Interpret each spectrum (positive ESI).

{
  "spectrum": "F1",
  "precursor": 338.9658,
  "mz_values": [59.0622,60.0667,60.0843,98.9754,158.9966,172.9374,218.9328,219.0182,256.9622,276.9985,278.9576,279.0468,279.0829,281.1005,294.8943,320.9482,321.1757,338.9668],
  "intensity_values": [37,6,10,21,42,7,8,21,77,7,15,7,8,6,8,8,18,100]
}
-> No confident formula. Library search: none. RT 0.2 min.

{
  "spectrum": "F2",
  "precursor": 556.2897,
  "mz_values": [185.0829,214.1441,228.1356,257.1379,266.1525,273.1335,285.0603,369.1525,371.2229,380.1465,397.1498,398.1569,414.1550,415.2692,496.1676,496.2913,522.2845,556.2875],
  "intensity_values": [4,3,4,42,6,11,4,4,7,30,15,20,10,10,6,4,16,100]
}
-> Neutral losses: C2H8NO4P to 415.2692. Tentative formulas, best first: C31H42NO8+ (score 0.33, explains 93%). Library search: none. RT 1.2 min.

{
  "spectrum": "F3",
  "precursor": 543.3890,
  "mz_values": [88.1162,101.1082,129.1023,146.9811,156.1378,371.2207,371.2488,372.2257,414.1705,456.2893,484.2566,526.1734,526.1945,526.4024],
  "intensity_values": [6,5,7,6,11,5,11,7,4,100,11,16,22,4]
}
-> Small ions: 129.1023 C6H13N2O+, 101.1082 C5H13N2+. No confident formula. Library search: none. RT 1.2 min.

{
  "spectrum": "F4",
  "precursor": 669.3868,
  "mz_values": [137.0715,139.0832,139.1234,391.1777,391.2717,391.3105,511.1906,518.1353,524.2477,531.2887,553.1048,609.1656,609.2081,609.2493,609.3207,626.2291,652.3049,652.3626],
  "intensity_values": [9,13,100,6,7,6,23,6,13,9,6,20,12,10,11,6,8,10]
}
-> Neutral losses: NH3 to 652.3626. Small ions: 139.1234 C8H15N2+. Tentative formulas, best first: C33H57N4O8S+ (score 0.18, explains 57%). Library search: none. RT 2.2 min.

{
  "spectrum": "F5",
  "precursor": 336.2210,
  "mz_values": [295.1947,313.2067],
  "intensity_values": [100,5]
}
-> Tentative formulas, best first: C16H34NO4S+ (score 0.18, explains 75%). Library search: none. RT 2.2 min.

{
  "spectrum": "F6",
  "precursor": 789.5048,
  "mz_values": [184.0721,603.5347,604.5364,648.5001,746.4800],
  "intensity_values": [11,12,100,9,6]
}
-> Best ion formula, uncertain: C40H79KO10P+. RT 6.5 min.
Peaks: 603.5347: C39H71O4+; 184.0721: C9H12O4+•

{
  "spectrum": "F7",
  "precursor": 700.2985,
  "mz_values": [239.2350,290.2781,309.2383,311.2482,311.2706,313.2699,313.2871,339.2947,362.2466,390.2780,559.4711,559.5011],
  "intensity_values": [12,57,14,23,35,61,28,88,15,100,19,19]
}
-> No confident formula. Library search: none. RT 7.3 min.

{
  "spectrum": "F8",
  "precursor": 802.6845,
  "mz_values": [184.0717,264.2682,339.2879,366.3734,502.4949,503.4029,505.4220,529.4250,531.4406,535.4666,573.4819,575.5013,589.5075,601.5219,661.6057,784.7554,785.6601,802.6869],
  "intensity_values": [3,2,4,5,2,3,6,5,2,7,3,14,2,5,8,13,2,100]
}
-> Best ion formula, uncertain: C50H92NO6+. This spectrum alone may not be enough to confirm it. (p = 0.61). RT 9.7 min.
Peaks: 802.6869: C50H92NO6+ precursor; 785.6601: C50H89O6+; 601.5219: C39H69O4+; 589.5075: C37H67NO4+•; 575.5013: C37H67O4+; 531.4406: C34H59O4+; 529.4250: C34H57O4+; 505.4220: C32H57O4+; 502.4949: C34H64NO+; 366.3734: C24H48NO+; 339.2879: C21H39O3+; 264.2682: C18H34N+; 184.0717: C9H12O4+•

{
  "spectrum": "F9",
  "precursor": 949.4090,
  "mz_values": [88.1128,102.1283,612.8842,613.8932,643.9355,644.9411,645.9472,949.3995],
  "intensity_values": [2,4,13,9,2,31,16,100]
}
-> Small ions: 102.1283 C6H16N+, 88.1128 C5H14N+. No confident formula. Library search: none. RT 10.7 min.

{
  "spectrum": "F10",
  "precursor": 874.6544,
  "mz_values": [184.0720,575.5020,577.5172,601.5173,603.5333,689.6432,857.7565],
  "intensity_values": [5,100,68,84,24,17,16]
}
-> Best ion formula, uncertain: C48H93NO10P+. (p = 0.69). RT 11.2 min.
Peaks: 689.6432: C45H85O4+; 603.5333: C39H71O4+; 601.5173: C39H69O4+; 577.5172: C37H69O4+; 575.5020: C37H67O4+; 184.0720: C5H15NO4P+

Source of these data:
Organism or sample type: Mus musculus
Strain: C57BL/6
Time: 24 weeks of age
Treatment: high-fat diet
Material: sciatic nerve
Title: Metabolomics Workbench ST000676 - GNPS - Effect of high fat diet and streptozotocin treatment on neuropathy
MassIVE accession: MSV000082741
